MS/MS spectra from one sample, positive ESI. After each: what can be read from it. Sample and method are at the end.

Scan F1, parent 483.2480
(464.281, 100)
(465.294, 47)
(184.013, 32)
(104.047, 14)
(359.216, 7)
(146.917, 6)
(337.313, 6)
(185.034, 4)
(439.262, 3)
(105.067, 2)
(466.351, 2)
Tentative composition C23H41NaO7P+. This ion alone may not settle the call. Some main peaks are unassigned, so the spectrum may be mixed. tR 411 s.

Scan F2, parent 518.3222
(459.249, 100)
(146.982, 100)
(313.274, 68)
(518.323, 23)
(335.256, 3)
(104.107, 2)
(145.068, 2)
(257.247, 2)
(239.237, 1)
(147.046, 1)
A weak lead: LPC 16:0, C24H50NO7P, [M+Na]+. tR 433 s.
Peak assignments: 146.982 C2H5NaO4P+; 313.274 C19H37O3+; 459.249 C21H41NaO7P+; 518.323 C24H50NNaO7P+ (precursor)

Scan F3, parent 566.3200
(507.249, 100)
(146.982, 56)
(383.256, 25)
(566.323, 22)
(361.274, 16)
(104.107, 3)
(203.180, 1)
Probably LPC 20:4, C28H50NO7P, as [M+Na]+. tR 394 s.
Peak assignments: 146.982 C2H5NaO4P+; 361.274 C23H37O3+; 507.249 C25H41NaO7P+; 566.323 C28H50NNaO7P+ (precursor)

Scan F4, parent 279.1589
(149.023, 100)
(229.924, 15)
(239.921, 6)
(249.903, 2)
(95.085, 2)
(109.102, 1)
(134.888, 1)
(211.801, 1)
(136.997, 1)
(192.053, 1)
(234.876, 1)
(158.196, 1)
C16H23O4+; most likely C16H22O4 as [M+H]+. No structure assigned. Likely class: Benzene and substituted derivatives. tR 364 s.
Peak assignments: 149.023 C8H5O3+
Possible structures for C16H22O4 [M+H]+ (probability): Dibutyl phthalate, CCCCOC(=O)c1ccccc1C(=O)OCCCC, p=0.30; Diisobutyl phthalate, CC(C)COC(=O)c1ccccc1C(=O)OCC(C)C, p=0.08; MEHP, CCCCC(CC)COC(=O)c1ccccc1C(=O)O, p=0.05; Octyl hydrogen phthalate, CCCCCCCCOC(=O)c1ccccc1C(=O)O, p=0.05; other, p=0.52

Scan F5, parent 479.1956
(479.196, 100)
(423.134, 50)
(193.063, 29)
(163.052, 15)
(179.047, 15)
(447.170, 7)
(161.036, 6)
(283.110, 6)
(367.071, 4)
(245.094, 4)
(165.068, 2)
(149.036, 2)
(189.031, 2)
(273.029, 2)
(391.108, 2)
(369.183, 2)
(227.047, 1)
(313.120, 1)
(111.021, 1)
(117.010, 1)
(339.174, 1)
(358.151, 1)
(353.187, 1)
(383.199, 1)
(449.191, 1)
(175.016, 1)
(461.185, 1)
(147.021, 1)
Tentative composition C21H37O8P2+. tR 369 s.
Peak assignments: 149.036 C5H10O3P+; 161.036 C6H10O3P+; 163.052 C6H12O3P+; 165.068 C6H14O3P+; 179.047 C6H12O4P+; 189.031 C7H10O4P+; 193.063 C7H14O4P+; 245.094 C11H18O4P+; 283.110 C14H20O4P+; 367.071 C13H21O8P2+; 423.134 C17H29O8P2+; 447.170 C20H33O7P2+; 479.196 C21H37O8P2+ (precursor)

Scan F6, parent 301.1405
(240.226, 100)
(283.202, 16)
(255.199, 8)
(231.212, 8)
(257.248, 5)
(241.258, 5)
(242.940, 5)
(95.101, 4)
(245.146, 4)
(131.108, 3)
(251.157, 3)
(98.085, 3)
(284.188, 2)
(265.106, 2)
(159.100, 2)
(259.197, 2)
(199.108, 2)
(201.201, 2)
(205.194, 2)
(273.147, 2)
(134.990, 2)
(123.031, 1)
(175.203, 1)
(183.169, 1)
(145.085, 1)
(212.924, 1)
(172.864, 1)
Composition C16H22NaO4+; not identified further. This ion alone may not settle the call. Some main peaks are unassigned, so the spectrum may be mixed. tR 409 s.

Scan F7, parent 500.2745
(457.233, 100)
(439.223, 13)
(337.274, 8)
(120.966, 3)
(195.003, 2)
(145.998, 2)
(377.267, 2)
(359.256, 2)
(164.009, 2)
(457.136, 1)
A weak lead: LPE 18:2, C23H44NO7P, [M+Na]+. tR 422 s.
Peak assignments: 337.274 C21H37O3+; 439.223 C21H37NaO6P+; 457.233 C21H39NaO7P+

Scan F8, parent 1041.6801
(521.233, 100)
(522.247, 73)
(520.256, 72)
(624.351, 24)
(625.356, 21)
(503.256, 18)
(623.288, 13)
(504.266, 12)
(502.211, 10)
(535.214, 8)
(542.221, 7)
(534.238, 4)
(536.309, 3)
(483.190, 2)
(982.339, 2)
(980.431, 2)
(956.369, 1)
Tentative composition C52H101N2O14P2+. The selected precursor is its M+2 isotope peak. tR 414 s.

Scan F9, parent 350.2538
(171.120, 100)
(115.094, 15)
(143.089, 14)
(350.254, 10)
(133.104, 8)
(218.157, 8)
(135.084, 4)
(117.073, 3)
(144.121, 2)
Formula candidates: C18H40NOS2+ (score 0.15, explains 82%). tR 422 s.

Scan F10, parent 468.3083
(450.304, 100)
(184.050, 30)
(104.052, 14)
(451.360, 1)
Composition C22H47NO7P+; not identified further. A better scan would help confirm this. tR 373 s.

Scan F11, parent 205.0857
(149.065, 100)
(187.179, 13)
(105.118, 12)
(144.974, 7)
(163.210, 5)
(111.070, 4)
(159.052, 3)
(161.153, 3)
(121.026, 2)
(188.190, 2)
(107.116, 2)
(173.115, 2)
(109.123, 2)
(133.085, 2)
Tentative composition C12H13O3+. A better scan would help confirm this. Some main peaks are unassigned, so the spectrum may be mixed. tR 417 s.

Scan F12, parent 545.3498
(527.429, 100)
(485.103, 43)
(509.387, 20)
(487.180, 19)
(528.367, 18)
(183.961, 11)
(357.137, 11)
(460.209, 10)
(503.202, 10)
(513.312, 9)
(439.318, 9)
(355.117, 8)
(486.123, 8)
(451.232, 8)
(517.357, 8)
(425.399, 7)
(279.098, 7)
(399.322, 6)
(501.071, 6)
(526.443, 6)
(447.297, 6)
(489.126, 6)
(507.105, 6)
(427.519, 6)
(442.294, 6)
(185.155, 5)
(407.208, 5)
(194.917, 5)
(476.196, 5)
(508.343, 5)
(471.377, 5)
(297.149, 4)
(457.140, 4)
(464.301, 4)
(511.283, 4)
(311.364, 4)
Tentative composition C31H50N2O4P+. This ion alone may not settle the call. Some main peaks are unassigned, so the spectrum may be mixed. tR 374 s.

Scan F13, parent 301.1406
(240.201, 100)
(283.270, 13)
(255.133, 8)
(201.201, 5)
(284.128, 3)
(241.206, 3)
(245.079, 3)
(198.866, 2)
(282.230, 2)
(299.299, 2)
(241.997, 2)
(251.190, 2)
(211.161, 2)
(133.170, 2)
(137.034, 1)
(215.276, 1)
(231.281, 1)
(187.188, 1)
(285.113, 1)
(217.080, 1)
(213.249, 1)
Composition C16H22NaO4+; not identified further. This ion alone may not settle the call. Some main peaks are unassigned, so the spectrum may be mixed. tR 379 s.

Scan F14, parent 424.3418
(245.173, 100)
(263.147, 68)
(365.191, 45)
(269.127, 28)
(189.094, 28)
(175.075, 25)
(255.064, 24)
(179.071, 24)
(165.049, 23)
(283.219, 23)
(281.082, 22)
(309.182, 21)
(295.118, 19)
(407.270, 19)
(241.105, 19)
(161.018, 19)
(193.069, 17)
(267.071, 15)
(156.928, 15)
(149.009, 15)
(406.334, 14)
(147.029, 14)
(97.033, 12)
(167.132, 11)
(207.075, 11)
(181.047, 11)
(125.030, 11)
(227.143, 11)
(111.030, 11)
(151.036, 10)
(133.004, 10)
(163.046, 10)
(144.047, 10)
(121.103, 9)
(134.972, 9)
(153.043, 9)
Composition C25H46NO4+; not identified further. Some main peaks are unassigned, so the spectrum may be mixed. tR 394 s.

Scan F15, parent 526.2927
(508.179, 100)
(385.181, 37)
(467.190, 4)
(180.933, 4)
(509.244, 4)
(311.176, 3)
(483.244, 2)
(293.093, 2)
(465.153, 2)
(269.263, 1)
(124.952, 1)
Composition C27H45NO7P+; not identified further. A better scan would help confirm this. Some main peaks are unassigned, so the spectrum may be mixed. tR 403 s.

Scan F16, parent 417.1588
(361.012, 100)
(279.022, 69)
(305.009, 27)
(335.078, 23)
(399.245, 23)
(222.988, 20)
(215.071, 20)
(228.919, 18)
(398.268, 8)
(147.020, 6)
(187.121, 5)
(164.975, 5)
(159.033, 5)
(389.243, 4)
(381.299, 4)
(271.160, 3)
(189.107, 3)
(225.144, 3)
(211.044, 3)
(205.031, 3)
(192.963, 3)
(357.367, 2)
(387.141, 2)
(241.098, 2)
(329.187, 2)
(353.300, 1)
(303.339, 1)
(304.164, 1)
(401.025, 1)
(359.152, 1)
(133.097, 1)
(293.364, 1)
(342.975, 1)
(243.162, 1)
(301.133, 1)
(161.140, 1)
Tentative composition C19H31O6P2+. A better scan would help confirm this. Some main peaks are unassigned, so the spectrum may be mixed. tR 393 s.

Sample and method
Source: Homo sapiens
Mass spectrometer: LTQ Velos ETD
Preparation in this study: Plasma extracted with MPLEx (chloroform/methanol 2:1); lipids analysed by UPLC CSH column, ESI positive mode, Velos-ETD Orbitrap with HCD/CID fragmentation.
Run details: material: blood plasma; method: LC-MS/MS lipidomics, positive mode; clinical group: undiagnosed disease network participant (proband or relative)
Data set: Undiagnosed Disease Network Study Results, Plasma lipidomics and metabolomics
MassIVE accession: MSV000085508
